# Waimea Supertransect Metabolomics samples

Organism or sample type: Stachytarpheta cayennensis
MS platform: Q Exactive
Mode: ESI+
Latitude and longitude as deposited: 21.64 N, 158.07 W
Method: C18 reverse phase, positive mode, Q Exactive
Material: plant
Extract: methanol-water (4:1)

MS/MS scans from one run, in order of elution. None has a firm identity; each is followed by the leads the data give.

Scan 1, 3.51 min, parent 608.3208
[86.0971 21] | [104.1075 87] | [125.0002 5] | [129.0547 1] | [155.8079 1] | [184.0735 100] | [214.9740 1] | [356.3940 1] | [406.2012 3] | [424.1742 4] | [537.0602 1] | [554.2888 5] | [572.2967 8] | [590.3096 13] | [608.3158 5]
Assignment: Formula candidates: C28H51NO11P+ (86% of fragment height); C33H47NNaO8+ (83% of fragment height). If right, neutral C28H50NO11P, [M+H]+. Under C28H51NO11P+: fragment formulas: 590.3096 C28H49NO10P+, 554.2888 C28H45NO8P+, 184.0735 C5H15NO4P+, 125.0002 C2H6O4P+, 104.1075 C5H14NO+, 86.0971 C5H12N+.

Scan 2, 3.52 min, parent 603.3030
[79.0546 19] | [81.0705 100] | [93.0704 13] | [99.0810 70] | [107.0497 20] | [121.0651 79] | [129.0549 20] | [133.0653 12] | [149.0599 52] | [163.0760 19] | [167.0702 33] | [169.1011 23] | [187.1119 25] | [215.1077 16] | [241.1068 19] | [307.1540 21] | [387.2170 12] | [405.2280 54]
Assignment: By mass alone: 129.0549 C6H9O3+, 121.0651 C8H9O+, 107.0497 C7H7O+, 99.0810 C6H11O+, 93.0704 C7H9+, 81.0705 C6H9+, 79.0546 C6H7+. Formula candidates: C30H43N4O9+ (95% of fragment height).

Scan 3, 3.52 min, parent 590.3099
[86.0970 17] C5H12N+ | [104.1074 81] C5H14NO+ | [105.0709 2] | [111.0066 1] | [125.0000 7] C2H6O4P+ | [172.1611 1] | [184.0734 100] C5H15NO4P+ | [185.0982 2] | [215.9674 1] | [231.1975 2] | [408.1797 7] C17H31NO8P+ (C11H18O2 lost) | [536.2761 16] C25H45O10P+• | [554.2865 15] | [572.3038 2]
Assignment: Tentative composition C28H49NO10P+.
Structure candidates, most likely first: 2-(prostaglandin G2)-glycero-3-phosphocholine, CCCCCC(C=CC1C2CC(OO2)C1CC=CCCCC(=O)OC(CO)COP(=O)([O-])OCC[N+](C)(C)C)OO as [M+H-H2O]+ 7%; CCC=CCC(O)C=CC1C2CC(OO2)C1CC=CCCCC(=O)OC(CO)COP(=O)([O-])OCC[N+](C)(C)C as [M+H]+ (in silico) 4%; not listed 89%

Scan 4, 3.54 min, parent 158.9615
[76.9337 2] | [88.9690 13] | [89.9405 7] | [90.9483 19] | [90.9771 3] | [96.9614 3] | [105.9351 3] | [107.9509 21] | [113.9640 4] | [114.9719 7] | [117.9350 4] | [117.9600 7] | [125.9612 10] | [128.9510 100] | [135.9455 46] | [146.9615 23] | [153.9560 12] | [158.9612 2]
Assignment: Likely inorganic or metal-containing ion.

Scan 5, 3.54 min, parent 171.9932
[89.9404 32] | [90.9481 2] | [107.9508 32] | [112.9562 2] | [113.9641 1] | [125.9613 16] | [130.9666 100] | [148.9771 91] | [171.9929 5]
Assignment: Likely inorganic or metal-containing ion.

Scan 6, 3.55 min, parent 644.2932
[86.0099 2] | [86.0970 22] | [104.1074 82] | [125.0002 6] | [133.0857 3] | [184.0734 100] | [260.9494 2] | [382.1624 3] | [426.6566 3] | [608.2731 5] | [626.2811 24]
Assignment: By mass alone: 104.1074 C5H14NO+, 86.0970 C5H12N+.

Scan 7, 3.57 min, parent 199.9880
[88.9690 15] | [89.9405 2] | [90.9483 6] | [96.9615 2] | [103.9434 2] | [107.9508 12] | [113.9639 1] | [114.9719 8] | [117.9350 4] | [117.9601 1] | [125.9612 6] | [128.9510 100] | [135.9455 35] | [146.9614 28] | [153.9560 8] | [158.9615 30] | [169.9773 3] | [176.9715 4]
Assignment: Likely inorganic or metal-containing ion.

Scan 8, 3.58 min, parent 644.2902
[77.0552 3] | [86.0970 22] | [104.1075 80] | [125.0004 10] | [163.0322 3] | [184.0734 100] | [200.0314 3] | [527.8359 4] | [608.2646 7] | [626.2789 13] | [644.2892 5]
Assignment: By mass alone: 104.1075 C5H14NO+, 86.0970 C5H12N+.

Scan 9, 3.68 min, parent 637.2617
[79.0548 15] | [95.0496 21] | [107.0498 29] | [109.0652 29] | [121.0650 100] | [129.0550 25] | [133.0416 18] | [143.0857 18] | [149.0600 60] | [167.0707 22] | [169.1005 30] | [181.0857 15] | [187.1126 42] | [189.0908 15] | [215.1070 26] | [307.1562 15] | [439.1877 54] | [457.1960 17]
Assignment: By mass alone: 143.0857 C11H11+, 129.0550 C6H9O3+, 121.0650 C8H9O+, 109.0652 C7H9O+, 107.0498 C7H7O+, 95.0496 C6H7O+, 79.0548 C6H7+.

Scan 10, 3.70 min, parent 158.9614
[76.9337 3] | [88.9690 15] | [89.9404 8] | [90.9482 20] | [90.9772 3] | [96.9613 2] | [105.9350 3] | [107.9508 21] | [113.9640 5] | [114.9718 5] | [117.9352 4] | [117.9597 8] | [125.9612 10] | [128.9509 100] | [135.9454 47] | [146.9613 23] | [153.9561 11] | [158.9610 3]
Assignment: Likely inorganic or metal-containing ion.

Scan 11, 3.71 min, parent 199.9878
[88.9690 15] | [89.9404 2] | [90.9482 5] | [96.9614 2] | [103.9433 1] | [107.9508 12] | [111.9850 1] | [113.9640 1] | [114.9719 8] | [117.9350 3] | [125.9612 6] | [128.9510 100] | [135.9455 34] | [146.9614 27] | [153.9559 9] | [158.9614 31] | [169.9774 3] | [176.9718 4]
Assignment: Likely inorganic or metal-containing ion.

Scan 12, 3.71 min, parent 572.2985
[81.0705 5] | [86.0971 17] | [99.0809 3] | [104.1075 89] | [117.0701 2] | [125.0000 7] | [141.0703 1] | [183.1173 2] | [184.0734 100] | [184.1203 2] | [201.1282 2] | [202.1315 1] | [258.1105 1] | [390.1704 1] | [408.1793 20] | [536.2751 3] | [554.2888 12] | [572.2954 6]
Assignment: Neutral losses: H2O to 554.2888. Formula candidates: C28H47NO9P+ (90% of fragment height); C33H43NNaO6+ (90% of fragment height). If right, neutral C28H46NO9P, [M+H]+. Under C28H47NO9P+: fragment formulas: 554.2888 C28H45NO8P+, 408.1793 C17H31NO8P+, 184.0734 C5H15NO4P+, 125.0000 C2H6O4P+, 104.1075 C5H14NO+, 86.0971 C5H12N+, 81.0705 C6H9+.

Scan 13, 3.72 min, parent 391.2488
[81.0705 78] C6H9+ | [91.0547 32] C7H7+ | [99.0810 50] C6H11O+ | [117.0701 40] C9H9+ | [129.0700 26] C10H9+ | [131.0856 32] C10H11+ | [143.0856 30] C11H11+ | [149.0234 100] C8H5O3+ | [169.1009 24] C13H13+ | [183.1170 27] C14H15+ | [185.1325 23] C14H17+ | [197.1328 26] C15H17+ (C8H18O5 lost) | [209.1329 32] C16H17+ (C7H18O5 lost) | [227.1431 25] C16H19O+ (C7H16O4 lost) | [263.1786 24] | [281.1899 51] C20H25O+ (C3H10O4 lost) | [299.2009 43] C20H27O2+ (C3H8O3 lost) | [391.2501 32] C23H35O5+ precursor
Assignment: Tentative composition C23H35O5+.

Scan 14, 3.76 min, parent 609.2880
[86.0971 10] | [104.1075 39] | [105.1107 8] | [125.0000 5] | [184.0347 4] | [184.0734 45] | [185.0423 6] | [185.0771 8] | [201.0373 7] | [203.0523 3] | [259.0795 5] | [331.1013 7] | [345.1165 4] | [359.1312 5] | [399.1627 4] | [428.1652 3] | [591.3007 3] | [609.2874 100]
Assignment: By mass alone: 104.1075 C5H14NO+, 86.0971 C5H12N+.

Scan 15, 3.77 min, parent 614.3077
[86.0969 25] C5H12N+ | [104.1074 100] C5H14NO+ | [129.0703 2] | [146.9819 15] C2H5NaO4P+ | [184.0741 5] | [203.0070 2] | [219.0029 2] | [262.0230 2] | [275.0305 2] | [343.0897 2] | [357.2038 2] | [372.0981 3] | [375.2135 3] | [413.2324 2] | [431.2407 79] | [433.0508 2] | [555.2332 80] C25H41NaO10P+ (C3H9N lost) | [614.3060 25] C28H50NNaO10P+ precursor
Assignment: [M+Na]+ of C28H50NO10P; a weak lead is 2-(prostaglandin H2)-glycero-3-phosphocholine, CCCCCC(O)C=CC1C2CC(OO2)C1CC=CCCCC(=O)OC(CO)COP(=O)([O-])OCC[N+](C)(C)C or something close to it. Likely class: Fatty Acyls.
Structure candidates for C28H50NO10P [M+Na]+, most likely first: 2-(prostaglandin H2)-glycero-3-phosphocholine, CCCCCC(O)C=CC1C2CC(OO2)C1CC=CCCCC(=O)OC(CO)COP(=O)([O-])OCC[N+](C)(C)C 36%; 2-(prostaglandin E2)-glycero-3-phosphocholine, CCCCCC(O)C=CC1C(O)CC(=O)C1CC=CCCCC(=O)OC(CO)COP(=O)([O-])OCC[N+](C)(C)C 22%; not listed 42%
